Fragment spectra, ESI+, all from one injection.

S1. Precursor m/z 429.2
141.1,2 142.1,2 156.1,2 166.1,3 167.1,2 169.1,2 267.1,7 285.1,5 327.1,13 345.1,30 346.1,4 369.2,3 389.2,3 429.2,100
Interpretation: Tentative composition C22H30NaO7+. Observed at 3.3 min.

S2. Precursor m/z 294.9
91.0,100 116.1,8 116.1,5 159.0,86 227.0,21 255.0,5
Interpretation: Likely inorganic or metal-containing ion. Observed at 7.7 min.

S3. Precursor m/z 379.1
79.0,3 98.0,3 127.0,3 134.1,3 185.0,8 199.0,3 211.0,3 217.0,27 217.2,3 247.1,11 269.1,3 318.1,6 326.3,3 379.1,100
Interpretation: Tentatively COc1ccc(C=CC(=O)O)c(OC2OC(CO)C(O)C(O)C2O)c1 or a related isomer (C16H20O9, [M+Na]+). Another ion of the same compound would help confirm this. Observed at 2.1 min.

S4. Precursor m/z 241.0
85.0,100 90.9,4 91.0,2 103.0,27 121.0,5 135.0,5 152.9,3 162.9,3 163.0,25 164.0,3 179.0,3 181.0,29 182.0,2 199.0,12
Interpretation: Likely inorganic or metal-containing ion. Observed at 8.5 min.

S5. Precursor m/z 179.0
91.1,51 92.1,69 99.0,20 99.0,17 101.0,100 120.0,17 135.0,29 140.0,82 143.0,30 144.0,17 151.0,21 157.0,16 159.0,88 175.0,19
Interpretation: Tentative composition C4H12NaO2S2+. This scan alone may not settle the call. Observed at 1.7 min.

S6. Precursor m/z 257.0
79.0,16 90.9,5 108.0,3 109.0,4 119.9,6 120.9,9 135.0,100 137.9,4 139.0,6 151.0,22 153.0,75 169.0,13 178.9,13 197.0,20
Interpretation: Likely inorganic or metal-containing ion. Observed at 8.2 min.

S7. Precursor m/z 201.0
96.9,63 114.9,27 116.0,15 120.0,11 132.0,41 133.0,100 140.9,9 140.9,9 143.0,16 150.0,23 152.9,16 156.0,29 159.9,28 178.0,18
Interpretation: Likely inorganic or metal-containing ion. This scan alone may not settle the call. Observed at 7.8 min.

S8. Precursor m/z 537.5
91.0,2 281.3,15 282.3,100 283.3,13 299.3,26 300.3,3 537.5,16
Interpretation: Tentatively N-[2-(hexadecanoylamino)ethyl]hexadecanamide, CCCCCCCCCCCCCCCC(=O)NCCNC(=O)CCCCCCCCCCCCCCC or a related isomer (C34H68N2O2, [M+H]+). Likely class: Fatty Acyls. Observed at 7.2 min.
Possible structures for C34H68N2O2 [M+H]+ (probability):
  N-[2-(hexadecanoylamino)ethyl]hexadecanamide, CCCCCCCCCCCCCCCC(=O)NCCNC(=O)CCCCCCCCCCCCCCC (0.68)
  something else (0.32)

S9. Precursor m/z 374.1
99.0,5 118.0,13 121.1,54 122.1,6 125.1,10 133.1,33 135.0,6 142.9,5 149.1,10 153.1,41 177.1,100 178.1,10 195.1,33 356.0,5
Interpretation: Tentatively COc1ccc(C=CC(=O)O)c(OC2OC(CO)C(O)C(O)C2O)c1 or a related isomer (C16H20O9, [M+NH4]+). Likely class: Organooxygen compounds. Observed at 2.1 min.
Possible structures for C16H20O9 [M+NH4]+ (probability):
  COc1ccc(C=CC(=O)O)c(OC2OC(CO)C(O)C(O)C2O)c1 (0.26)
  something else (0.74)

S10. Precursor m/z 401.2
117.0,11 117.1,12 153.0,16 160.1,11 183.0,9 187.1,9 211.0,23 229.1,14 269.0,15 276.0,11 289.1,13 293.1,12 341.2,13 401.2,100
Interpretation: Tentative composition C20H26NaO7+. Another ion of the same compound would help confirm this. Observed at 2.6 min.

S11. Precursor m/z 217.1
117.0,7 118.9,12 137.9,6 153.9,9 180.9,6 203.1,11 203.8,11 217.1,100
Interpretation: Likely inorganic or metal-containing ion. This scan alone may not settle the call. Observed at 5.8 min.

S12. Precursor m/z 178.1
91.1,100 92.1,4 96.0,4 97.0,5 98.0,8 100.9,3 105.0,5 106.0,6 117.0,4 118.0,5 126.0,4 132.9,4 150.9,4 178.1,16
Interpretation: Composition C11H16NO+; not identified further. This scan alone may not settle the call. Observed at 3.8 min.

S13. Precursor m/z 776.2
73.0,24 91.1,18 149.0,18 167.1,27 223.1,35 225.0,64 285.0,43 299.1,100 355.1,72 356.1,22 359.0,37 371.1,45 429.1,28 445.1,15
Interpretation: Likely siloxane background ion. Observed at 5.7 min.

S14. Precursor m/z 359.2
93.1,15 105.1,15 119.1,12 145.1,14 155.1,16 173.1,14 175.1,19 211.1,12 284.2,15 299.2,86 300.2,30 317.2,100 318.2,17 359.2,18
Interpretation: Tentative composition C22H31O4+. Observed at 3.7 min.

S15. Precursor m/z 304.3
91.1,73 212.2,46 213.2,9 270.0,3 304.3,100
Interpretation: Tentatively Benzododecinium, CCCCCCCCCCCC[N+](C)(C)Cc1ccccc1 or a related isomer (C21H38N, [M]+). Likely class: Benzene and substituted derivatives. Observed at 7.7 min.
Possible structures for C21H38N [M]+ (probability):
  Benzododecinium, CCCCCCCCCCCC[N+](C)(C)Cc1ccccc1 (0.64)
  something else (0.36)

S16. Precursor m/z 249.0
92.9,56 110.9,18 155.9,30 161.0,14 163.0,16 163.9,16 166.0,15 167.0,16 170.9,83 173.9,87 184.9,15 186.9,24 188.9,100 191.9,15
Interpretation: Likely inorganic or metal-containing ion. This scan alone may not settle the call. Observed at 3.5 min.

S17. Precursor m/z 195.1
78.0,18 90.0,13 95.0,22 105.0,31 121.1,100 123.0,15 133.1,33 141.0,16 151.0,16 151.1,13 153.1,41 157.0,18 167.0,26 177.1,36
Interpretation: Tentative composition C10H11O4+. Observed at 2.2 min.

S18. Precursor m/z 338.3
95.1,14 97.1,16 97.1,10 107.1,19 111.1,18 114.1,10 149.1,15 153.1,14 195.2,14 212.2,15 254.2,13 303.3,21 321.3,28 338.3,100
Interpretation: Likely the lipid FA 22:1 amide (C22H43NO, [M+H]+). Observed at 5.3 min.

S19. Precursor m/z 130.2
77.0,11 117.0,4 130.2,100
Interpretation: Tentative composition C8H20N+. This scan alone may not settle the call. Observed at 6.8 min.

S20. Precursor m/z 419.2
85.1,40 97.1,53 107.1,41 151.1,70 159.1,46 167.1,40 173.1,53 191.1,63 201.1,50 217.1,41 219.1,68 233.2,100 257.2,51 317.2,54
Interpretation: Tentative composition C24H35O6+. Observed at 3.5 min.
Possible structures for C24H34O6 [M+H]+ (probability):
  Caseargrewiin d, C=CC(C)=CCC1(C)C(C)CCC23C(=CC(O)CC12)C(OC(C)=O)OC3OC(C)=O (0.31)
  C=C1CCC2OC2(C)CCC2C(C(CC=C(C)C)OC(C)=O)=COC(OC(C)=O)C12 (0.16)
  C=C1CCC=C(C)CCC2C(C(CC3OC3(C)C)OC(C)=O)=COC(OC(C)=O)C12 (0.06)
  something else (0.47)

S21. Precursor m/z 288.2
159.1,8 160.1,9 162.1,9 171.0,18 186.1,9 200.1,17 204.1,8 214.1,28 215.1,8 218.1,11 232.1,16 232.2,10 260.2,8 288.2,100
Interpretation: Tentative composition C17H22NO3+. Observed at 2.9 min.

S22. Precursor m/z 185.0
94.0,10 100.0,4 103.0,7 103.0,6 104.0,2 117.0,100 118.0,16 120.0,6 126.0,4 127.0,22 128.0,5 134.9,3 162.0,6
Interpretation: Likely inorganic or metal-containing ion. Observed at 6.5 min.

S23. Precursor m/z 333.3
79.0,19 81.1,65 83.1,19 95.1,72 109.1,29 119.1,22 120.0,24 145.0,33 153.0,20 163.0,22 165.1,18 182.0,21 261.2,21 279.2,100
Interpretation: C18H37O5+; most likely C18H36O5 as [M+H]+. No structure assigned. Likely class: Fatty Acyls. This scan alone may not settle the call. Observed at 3.3 min.
Possible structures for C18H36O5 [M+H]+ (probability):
  9,11,12-trihydroxyoctadecanoic acid, CCCCCCC(O)C(O)CC(O)CCCCCCCC(=O)O (0.08)
  10,11,12-trihydroxyoctadecanoic acid, CCCCCCC(O)C(O)C(O)CCCCCCCCC(=O)O (0.05)
  9,10,12-trihydroxyoctadecanoic acid, CCCCCCC(O)CC(O)C(O)CCCCCCCC(=O)O (0.04)
  something else (0.83)

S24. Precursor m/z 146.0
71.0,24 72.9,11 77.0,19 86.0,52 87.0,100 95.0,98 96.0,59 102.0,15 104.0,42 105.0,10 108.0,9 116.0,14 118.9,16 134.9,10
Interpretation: Likely inorganic or metal-containing ion. This scan alone may not settle the call. Observed at 3.2 min.

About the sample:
MS platform: Maxis II HD Bruker q-TOF
Run type: standard
Project: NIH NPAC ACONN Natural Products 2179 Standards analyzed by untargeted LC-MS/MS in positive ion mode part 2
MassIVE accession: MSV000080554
